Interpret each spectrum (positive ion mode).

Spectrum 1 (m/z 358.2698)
- ion at 70.065, 4 (C4H8N+)
- ion at 72.081, 6 (C4H10N+)
- ion at 86.096, 100 (C5H12N+)
- ion at 199.180, 43 (C11H23N2O+)
- ion at 227.175, 18 (C12H23N2O2+)
- ion at 245.186, 7 (C12H25N2O3+)
Annotation: Ion C18H36N3O4+, likely [M+H]+ of C18H35N3O4; structure open. Elutes at 140 s.
Possible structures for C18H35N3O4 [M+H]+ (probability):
15% Leu-leu-leu, CC(C)CC(N)C(=O)NC(CC(C)C)C(=O)NC(CC(C)C)C(=O)O
4% Ile-Ile-Ile, CCC(C)C(N)C(=O)NC(C(=O)NC(C(=O)O)C(C)CC)C(C)CC
81% not listed

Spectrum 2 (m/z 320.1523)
- ion at 81.070, 7 (C6H9+)
- ion at 85.065, 42 (C5H9O+)
- ion at 93.070, 13 (C7H9+)
- ion at 107.085, 27 (C8H11+)
- ion at 109.101, 25 (C8H13+)
- ion at 119.085, 6 (C9H11+)
- ion at 121.101, 22 (C9H13+)
- ion at 149.132, 100 (C11H17+)
- ion at 150.136, 5
- ion at 159.117, 6 (C12H15+)
- ion at 167.143, 22 (C11H19O+)
- ion at 177.127, 6 (C12H17O+)
- ion at 195.138, 5 (C12H19O2+)
- ion at 213.148, 7 (C12H21O3+)
Annotation: Tentative composition C14H26NO5S+. Elutes at 140 s.

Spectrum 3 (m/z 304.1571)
- ion at 69.034, 23 (C4H5O+)
- ion at 69.070, 19 (C5H9+)
- ion at 72.081, 11 (C4H10N+)
- ion at 81.070, 44 (C6H9+)
- ion at 86.097, 16 (C5H12N+)
- ion at 95.085, 100 (C7H11+)
- ion at 109.101, 27 (C8H13+)
- ion at 120.081, 11 (C8H10N+)
- ion at 121.101, 13 (C9H13+)
- ion at 123.116, 19 (C9H15+)
- ion at 151.148, 24 (C11H19+)
- ion at 161.133, 22 (C12H17+)
- ion at 179.142, 19 (C12H19O+)
- ion at 304.159, 17 (C14H26NO4S+ precursor)
Annotation: Ion C14H26NO4S+, likely [M+H]+ of C14H25NO4S; structure open. Elutes at 142 s.

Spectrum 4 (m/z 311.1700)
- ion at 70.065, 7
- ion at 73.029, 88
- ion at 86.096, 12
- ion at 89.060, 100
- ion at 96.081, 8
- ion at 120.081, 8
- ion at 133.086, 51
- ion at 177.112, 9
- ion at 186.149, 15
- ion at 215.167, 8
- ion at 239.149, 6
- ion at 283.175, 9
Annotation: Small ions: 120.081 C8H10N+, 96.081 C6H10N+, 89.060 C4H9O2+, 86.096 C5H12N+, 73.029 C3H5O2+, 70.065 C4H8N+. Often a marker: 89.060 (polyethylene glycol unit); isomers are possible. Elutes at 143 s.

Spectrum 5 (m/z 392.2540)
- ion at 57.070, 4 (C4H9+)
- ion at 70.065, 5 (C4H8N+)
- ion at 71.086, 5 (C5H11+)
- ion at 72.081, 5 (C4H10N+)
- ion at 86.096, 100 (C5H12N+)
- ion at 120.081, 7 (C8H10N+)
- ion at 149.023, 34 (C8H5O3+)
- ion at 150.027, 5
- ion at 199.180, 49 (C11H23N2O+)
- ion at 227.175, 14 (C12H23N2O2+)
Annotation: Tentatively Leu-Leu-Phe, CC(C)CC(N)C(=O)NC(CC(C)C)C(=O)NC(Cc1ccccc1)C(=O)O or a related isomer (C21H33N3O4, [M+H]+). Elutes at 144 s.
Possible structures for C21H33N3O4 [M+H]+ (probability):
23% Leu-Leu-Phe, CC(C)CC(N)C(=O)NC(CC(C)C)C(=O)NC(Cc1ccccc1)C(=O)O
10% Leu-Ile-Phe, CCC(C)C(NC(=O)C(N)CC(C)C)C(=O)NC(Cc1ccccc1)C(=O)O
6% Ile-Leu-Phe, CCC(C)C(N)C(=O)NC(CC(C)C)C(=O)NC(Cc1ccccc1)C(=O)O
6% Ile-Ile-Phe, CCC(C)C(N)C(=O)NC(C(=O)NC(Cc1ccccc1)C(=O)O)C(C)CC
55% not listed

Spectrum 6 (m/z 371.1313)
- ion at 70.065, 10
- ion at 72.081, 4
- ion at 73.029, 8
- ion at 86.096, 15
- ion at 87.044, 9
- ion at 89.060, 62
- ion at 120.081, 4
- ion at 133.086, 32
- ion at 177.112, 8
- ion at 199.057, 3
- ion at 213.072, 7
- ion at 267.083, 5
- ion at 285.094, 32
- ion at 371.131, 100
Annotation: Small ions: 120.081 C8H10N+, 89.060 C4H9O2+, 87.044 C4H7O2+, 86.096 C5H12N+, 73.029 C3H5O2+, 72.081 C4H10N+, 70.065 C4H8N+. Often a marker: 89.060 (polyethylene glycol unit), 86.096 (leucine or isoleucine immonium), 70.065 (proline immonium); isomers are possible. Elutes at 144 s.

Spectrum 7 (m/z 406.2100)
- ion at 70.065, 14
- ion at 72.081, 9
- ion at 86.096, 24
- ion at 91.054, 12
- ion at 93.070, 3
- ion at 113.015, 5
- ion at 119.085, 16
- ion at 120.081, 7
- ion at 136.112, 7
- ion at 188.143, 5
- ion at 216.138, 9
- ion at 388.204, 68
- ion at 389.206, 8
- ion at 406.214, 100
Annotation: Small ions: 136.112 C9H14N+, 120.081 C8H10N+, 119.085 C9H11+, 91.054 C7H7+, 86.096 C5H12N+, 72.081 C4H10N+, 70.065 C4H8N+. Often a marker: 91.054 (benzyl or tropylium), 86.096 (leucine or isoleucine immonium), 70.065 (proline immonium); isomers are possible. Elutes at 145 s.

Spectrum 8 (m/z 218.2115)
- ion at 55.055, 36 (C4H7+)
- ion at 59.050, 86 (C3H7O+)
- ion at 69.034, 10 (C4H5O+)
- ion at 70.065, 6
- ion at 73.065, 19 (C4H9O+)
- ion at 83.049, 18 (C5H7O+)
- ion at 87.044, 85 (C4H7O2+)
- ion at 88.076, 7
- ion at 101.060, 96 (C5H9O2+)
- ion at 105.055, 7
- ion at 106.086, 6
- ion at 115.075, 46 (C6H11O2+)
- ion at 119.070, 40
- ion at 218.211, 100 (C12H28NO2+ precursor)
Annotation: Ion C12H28NO2+, likely [M+NH4]+ of C12H24O2; structure open. Likely class: Fatty Acyls. Elutes at 145 s.
Possible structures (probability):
36% Dodecanoic acid, CCCCCCCCCCCC(=O)O as [M+NH4]+
3% 2-[2-hydroxyethyl(octyl)amino]ethanol, CCCCCCCCN(CCO)CCO as [M+H]+
3% Methyl undecanoate, CCCCCCCCCCC(=O)OC as [M+NH4]+
58% not listed

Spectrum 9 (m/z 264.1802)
- ion at 59.049, 9 (C3H7O+)
- ion at 69.034, 40 (C4H5O+)
- ion at 70.065, 11
- ion at 74.097, 7
- ion at 84.960, 8
- ion at 86.096, 11
- ion at 87.044, 100 (C4H7O2+)
- ion at 101.060, 22 (C5H9O2+)
- ion at 115.075, 24 (C6H11O2+)
- ion at 119.070, 45 (C5H11O3+)
- ion at 133.086, 9 (C6H13O3+)
- ion at 140.049, 6
- ion at 221.017, 6
- ion at 240.911, 11
Annotation: Ion C12H26NO5+, likely [M+NH4]+ of C12H22O5; structure open. Elutes at 146 s.

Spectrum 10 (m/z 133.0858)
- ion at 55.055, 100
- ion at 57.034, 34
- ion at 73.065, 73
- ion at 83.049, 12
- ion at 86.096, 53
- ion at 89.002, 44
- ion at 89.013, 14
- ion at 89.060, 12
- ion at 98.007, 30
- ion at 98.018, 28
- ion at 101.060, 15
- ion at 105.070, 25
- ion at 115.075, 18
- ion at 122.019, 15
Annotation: Mass differences fit H2O to 115.075, CH4O to 101.060, C2H4O2 to 73.065. Small ions: 101.060 C5H9O2+, 89.060 C4H9O2+, 73.065 C4H9O+, 57.034 C3H5O+, 55.055 C4H7+. Elutes at 147 s.

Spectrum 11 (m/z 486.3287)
- ion at 70.065, 36 (C4H8N+)
- ion at 72.081, 17 (C4H10N+)
- ion at 73.029, 17 (C3H5O2+)
- ion at 84.044, 8 (C4H6NO+)
- ion at 84.081, 9 (C5H10N+)
- ion at 86.096, 100 (C5H12N+)
- ion at 89.060, 14
- ion at 129.102, 14 (C6H13N2O+)
- ion at 133.086, 11
- ion at 143.118, 15 (C7H15N2O+)
- ion at 157.134, 18 (C8H17N2O+)
- ion at 171.113, 9 (C8H15N2O2+)
- ion at 185.128, 13 (C9H17N2O2+)
- ion at 242.150, 22 (C11H20N3O3+)
Annotation: Ion C23H44N5O6+, likely [M+H]+ of C23H43N5O6; structure open. Elutes at 147 s.

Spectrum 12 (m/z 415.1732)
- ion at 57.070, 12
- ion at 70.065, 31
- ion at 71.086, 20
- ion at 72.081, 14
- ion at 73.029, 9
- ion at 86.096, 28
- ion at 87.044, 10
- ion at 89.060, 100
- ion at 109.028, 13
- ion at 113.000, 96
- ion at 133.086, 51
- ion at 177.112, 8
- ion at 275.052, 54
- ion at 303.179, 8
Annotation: Small ions: 133.086 C6H13O3+, 109.028 C6H5O2+, 89.060 C4H9O2+, 87.044 C4H7O2+, 86.096 C5H12N+, 73.029 C3H5O2+, 72.081 C4H10N+, 71.086 C5H11+, 70.065 C4H8N+, 57.070 C4H9+. Often a marker: 133.086 (polyethylene glycol unit), 89.060 (polyethylene glycol unit), 86.096 (leucine or isoleucine immonium); isomers are possible. Elutes at 148 s.

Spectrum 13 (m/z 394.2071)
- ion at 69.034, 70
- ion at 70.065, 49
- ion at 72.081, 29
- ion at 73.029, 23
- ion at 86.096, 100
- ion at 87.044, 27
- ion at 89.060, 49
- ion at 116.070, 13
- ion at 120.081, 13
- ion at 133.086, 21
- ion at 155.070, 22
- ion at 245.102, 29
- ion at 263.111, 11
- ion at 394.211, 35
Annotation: Formula candidates: C17H32NO9+, score 0.84. If C17H32NO9+: fragments: 263.111 C11H19O7+, 245.102 C11H17O6+, 155.070 C8H11O3+, 133.086 C6H13O3+, 89.060 C4H9O2+, 87.044 C4H7O2+, 73.029 C3H5O2+, 69.034 C4H5O+. Elutes at 148 s.

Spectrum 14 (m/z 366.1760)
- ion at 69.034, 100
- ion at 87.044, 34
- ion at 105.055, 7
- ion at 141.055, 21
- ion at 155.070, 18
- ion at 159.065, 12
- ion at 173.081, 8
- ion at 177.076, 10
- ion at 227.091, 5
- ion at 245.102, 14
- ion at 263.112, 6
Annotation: Formula candidates: C15H28NO9+, score 0.78; C16H32NO4S2+, score 0.10. Top candidate: [M+NH4]+ of C15H24O9. If C15H28NO9+: fragment formulas: 263.112 C11H19O7+, 245.102 C11H17O6+, 177.076 C7H13O5+, 173.081 C8H13O4+, 159.065 C7H11O4+, 155.070 C8H11O3+, 141.055 C7H9O3+, 105.055 C4H9O3+, 87.044 C4H7O2+, 69.034 C4H5O+. Elutes at 148 s.

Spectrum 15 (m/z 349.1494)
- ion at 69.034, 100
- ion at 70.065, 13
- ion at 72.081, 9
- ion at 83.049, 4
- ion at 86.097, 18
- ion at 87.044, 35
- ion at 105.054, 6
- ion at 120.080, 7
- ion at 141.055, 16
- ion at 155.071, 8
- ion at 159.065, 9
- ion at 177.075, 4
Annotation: Formula candidates: C16H21N4O5+, score 0.22. Small ions: 155.071 C8H11O3+, 141.055 C7H9O3+, 120.080 C8H10N+, 105.054 C4H9O3+, 87.044 C4H7O2+, 86.097 C5H12N+, 72.081 C4H10N+, 70.065 C4H8N+, 69.034 C4H5O+. Often a marker: 86.097 (leucine or isoleucine immonium); isomers are possible. Elutes at 149 s.

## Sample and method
Source given for the study: environmental samples
MS platform: Q Exactive
Preparation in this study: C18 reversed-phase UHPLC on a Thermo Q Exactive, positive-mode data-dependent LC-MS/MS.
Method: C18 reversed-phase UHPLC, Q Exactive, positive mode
Title: EMP 500 Metabolomics
Tags: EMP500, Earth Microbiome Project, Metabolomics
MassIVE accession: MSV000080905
